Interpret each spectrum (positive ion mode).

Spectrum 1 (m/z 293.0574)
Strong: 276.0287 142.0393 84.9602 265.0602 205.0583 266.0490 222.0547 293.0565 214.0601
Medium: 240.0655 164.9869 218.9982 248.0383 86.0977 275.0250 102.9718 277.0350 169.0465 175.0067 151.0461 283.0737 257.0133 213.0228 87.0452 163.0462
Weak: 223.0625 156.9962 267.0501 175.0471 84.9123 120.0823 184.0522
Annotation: Reads as iron adduct ion (FeC10H18N2O3Na+). Confidence 0.59. RT 0.8 min.

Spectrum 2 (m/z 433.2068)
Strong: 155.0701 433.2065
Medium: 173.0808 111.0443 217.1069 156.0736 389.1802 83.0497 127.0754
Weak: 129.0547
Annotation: [M+H]+ of C20H32O10; best candidate, uncertain: 1,4,7,14,17,20-hexaoxacyclohexacosane-8,13,21,26-tetrone, O=C1CCCCC(=O)OCCOCCOC(=O)CCCCC(=O)OCCOCCO1. Class: Carboxylic acids and derivatives. Confidence 0.67. RT 0.8 min.
Peak assignments: 83.0497: C5H7O+; 111.0443: C6H7O2+; 127.0754: C7H11O2+; 129.0547: C6H9O3+; 217.1069: C10H17O5+; 389.1802: C18H29O9+ (loss of C2H4O); 433.2065: precursor
Possible structures for C20H32O10 [M+H]+ (probability): 1,4,7,14,17,20-hexaoxacyclohexacosane-8,13,21,26-tetrone, O=C1CCCCC(=O)OCCOCCOC(=O)CCCCC(=O)OCCOCCO1: 67%; something else: 33%

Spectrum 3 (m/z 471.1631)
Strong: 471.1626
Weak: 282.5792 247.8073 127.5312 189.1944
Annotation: The ion is C20H32KO10+. This ion alone may not settle the call. RT 0.9 min.

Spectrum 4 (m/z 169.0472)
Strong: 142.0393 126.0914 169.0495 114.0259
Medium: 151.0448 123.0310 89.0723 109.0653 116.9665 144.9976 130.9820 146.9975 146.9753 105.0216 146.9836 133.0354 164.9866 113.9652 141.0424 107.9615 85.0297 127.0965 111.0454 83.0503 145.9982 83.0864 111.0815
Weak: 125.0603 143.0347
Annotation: Best ion formula, uncertain: C6H10NaO4+. A better scan would help confirm this. Much of the strong signal is not assigned to this ion. RT 0.9 min.

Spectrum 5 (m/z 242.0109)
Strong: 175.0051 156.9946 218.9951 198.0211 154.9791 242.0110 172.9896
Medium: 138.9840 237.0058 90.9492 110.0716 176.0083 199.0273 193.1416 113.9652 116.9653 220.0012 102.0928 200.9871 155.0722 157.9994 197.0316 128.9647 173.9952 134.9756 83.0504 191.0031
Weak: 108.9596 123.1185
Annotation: Reads as iron adduct ion (FeC8H12NO4+). Confidence 0.91. RT 0.9 min.

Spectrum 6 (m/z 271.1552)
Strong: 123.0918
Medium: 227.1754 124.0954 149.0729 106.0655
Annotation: Best ion formula, uncertain: C15H19N4O+. A better scan would help confirm this. Confidence 0.73. RT 0.9 min.
Peak assignments: 106.0655: C7H8N+; 123.0918: C7H11N2+
Possible structures for C15H18N4O [M+H]+ (probability): 1,3-bis(5-amino-2-methylphenyl)urea, Cc1ccc(N)cc1NC(=O)Nc1cc(N)ccc1C: 23%; 1,3-bis(3-amino-4-methylphenyl)urea, Cc1ccc(NC(=O)Nc2ccc(C)c(N)c2)cc1N: 6%; something else: 71%

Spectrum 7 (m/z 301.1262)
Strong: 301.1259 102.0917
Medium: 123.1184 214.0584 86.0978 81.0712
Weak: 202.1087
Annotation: Ion C13H18N4NaO3+, likely [M+Na]+ of C13H18N4O3; structure open. This ion alone may not settle the call. Confidence 0.71. RT 0.9 min.
Peak assignments: 102.0917: C5H12NO+; 214.0584: C9H9N3NaO2+ (loss of C4H9NO); 301.1259: precursor

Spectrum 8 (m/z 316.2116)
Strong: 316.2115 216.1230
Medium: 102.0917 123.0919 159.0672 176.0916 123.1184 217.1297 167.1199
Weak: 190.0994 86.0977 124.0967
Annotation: Ion C16H30NO5+, likely [M+H]+ of C16H29NO5; structure open. A better scan would help confirm this. Confidence 0.87. RT 0.9 min.
Peak assignments: 102.0917: C5H12NO+; 176.0916: C7H14NO4+; 216.1230: C10H18NO4+; 316.2115: precursor
Possible structures for C16H29NO5 [M+H]+ (probability): COC(=O)CCC(=O)OCCN1C(C)(C)CC(O)CC1(C)C: 19%; something else: 81%

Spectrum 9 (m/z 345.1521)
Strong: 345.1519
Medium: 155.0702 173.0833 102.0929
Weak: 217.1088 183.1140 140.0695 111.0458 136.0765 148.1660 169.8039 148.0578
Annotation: Best ion formula, uncertain: C14H26NaO8+. This ion alone may not settle the call. RT 0.9 min.

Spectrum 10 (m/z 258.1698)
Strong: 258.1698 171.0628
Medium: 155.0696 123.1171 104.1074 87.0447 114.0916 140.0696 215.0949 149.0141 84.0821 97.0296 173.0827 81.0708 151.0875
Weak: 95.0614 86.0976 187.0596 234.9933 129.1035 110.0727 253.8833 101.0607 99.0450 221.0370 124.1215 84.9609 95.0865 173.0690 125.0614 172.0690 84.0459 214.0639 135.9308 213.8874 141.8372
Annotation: Best ion formula, uncertain: C13H24NO4+. A better scan would help confirm this. RT 0.9 min.

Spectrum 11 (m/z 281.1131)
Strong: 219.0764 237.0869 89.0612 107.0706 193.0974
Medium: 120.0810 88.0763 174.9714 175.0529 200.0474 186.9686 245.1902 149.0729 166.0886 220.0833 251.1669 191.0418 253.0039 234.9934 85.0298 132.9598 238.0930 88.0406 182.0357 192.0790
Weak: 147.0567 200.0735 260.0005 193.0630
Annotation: Fragments with one fitting formula: 120.0810 C8H10N+, 107.0706 C4H11O3+, 88.0763 C4H10NO+. Possible markers: 120.0810 (phenylalanine immonium). Formula: undetermined. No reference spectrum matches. RT 0.9 min.

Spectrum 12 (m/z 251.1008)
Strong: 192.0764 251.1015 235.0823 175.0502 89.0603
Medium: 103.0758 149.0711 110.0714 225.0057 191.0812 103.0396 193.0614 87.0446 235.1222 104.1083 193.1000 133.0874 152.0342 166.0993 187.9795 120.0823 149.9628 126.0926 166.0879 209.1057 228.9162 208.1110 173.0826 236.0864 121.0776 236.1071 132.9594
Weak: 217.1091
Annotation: [M+Na]+ of C10H16N2O4; a weak lead is Pyroglutamylvaline, CC(C)C(NC(=O)C1CCC(=O)N1)C(=O)O or something close to it. Class: Carboxylic acids and derivatives. This ion alone may not settle the call. Confidence 0.57. RT 1.0 min.
Peak assignments: 87.0446: C4H7O2+; 89.0603: C4H9O2+; 103.0396: C4H7O3+; 103.0758: C5H11O2+; 126.0926: C7H12NO+; 149.0711: C8H9N2O+; 152.0342: C7H6NO3+ (loss of C3H10NNaO); 166.0993: C10H14O2+•; 191.0812: C10H11N2O2+ (loss of H5NaO2); 235.0823: C10H14NNaO4+•; 251.1015: precursor

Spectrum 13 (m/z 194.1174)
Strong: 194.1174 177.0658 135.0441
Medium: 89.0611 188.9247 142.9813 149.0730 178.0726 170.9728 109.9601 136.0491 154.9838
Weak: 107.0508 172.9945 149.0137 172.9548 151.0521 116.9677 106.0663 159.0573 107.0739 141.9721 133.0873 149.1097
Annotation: The ion is C11H16NO2+. RT 1.0 min.

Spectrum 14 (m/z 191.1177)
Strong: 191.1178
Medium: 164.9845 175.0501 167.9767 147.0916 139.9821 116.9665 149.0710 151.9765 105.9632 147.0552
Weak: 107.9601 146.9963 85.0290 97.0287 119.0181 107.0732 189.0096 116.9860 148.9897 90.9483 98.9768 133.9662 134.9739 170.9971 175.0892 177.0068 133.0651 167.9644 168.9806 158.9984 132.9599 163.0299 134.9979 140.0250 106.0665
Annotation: Best ion formula, uncertain: C11H15N2O+. RT 1.0 min.

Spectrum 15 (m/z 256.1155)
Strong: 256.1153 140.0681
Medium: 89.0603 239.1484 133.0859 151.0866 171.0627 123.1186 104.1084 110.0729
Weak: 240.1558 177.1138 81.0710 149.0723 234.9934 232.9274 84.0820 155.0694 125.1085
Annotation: Ion C10H19NNaO5+, likely [M+Na]+ of C10H19NO5; structure open. A better scan would help confirm this. Confidence 0.84. RT 1.0 min.
Peak assignments: 81.0710: C6H9+; 84.0820: C5H10N+; 89.0603: C4H9O2+; 140.0681: C5H11NNaO2+; 171.0627: C6H12NaO4+ (loss of C4H7NO); 256.1153: precursor

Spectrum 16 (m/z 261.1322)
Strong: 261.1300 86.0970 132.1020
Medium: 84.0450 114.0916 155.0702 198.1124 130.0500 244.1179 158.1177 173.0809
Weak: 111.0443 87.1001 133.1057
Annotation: Fragments with one fitting formula: 86.0970 C5H12N+, 84.0450 C4H6NO+. Possible markers: 86.0970 (leucine or isoleucine immonium), 84.0450 (glutamate or glutamine fragment). Formula: undetermined. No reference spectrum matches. RT 1.0 min.

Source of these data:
Sample origin: Homo sapiens
Acquired on: Q Exactive
Study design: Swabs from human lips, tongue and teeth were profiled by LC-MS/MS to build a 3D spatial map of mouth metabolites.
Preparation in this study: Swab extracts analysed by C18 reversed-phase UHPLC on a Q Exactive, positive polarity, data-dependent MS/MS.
Method: C18 RP-UHPLC, Q Exactive, positive mode
Material: mouth swab
Data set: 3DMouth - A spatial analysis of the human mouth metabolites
Tags: Human, Swab, Mouth, Teeth
MassIVE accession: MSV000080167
